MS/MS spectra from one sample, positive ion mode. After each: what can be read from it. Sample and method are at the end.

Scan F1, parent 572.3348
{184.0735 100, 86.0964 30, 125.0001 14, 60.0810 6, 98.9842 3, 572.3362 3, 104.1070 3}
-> Candidate ion formulas, none certain: C29H51NO8P+ (score 0.88, explains 82%); C34H47NNaO5+ (score 0.08, explains 82%). Top candidate: [M+H]+ of C29H50NO8P. If C29H51NO8P+: fragment formulas: 184.0735 C5H15NO4P+, 125.0001 C2H6O4P+, 86.0964 C5H12N+, 60.0810 C3H10N+. Elutes at 7.5 min.

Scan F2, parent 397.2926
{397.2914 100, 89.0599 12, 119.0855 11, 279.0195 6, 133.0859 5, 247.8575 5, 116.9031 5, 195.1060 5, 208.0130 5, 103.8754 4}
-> Ion formula C21H42NaO5+; adduct and structure open. Another ion of the same compound would help confirm this. Elutes at 7.5 min.

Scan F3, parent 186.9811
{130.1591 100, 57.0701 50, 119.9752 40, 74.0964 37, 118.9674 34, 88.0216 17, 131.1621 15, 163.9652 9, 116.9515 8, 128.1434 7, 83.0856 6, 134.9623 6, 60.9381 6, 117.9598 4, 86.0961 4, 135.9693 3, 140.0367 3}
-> Likely inorganic or metal-containing ion. A better scan would help confirm this. (p = 0.78). Elutes at 7.5 min.

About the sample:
Sample origin: Homo sapiens
MS platform: Q Exactive
Treatment: before Trikafta
Clinical group: cystic fibrosis
Dataset: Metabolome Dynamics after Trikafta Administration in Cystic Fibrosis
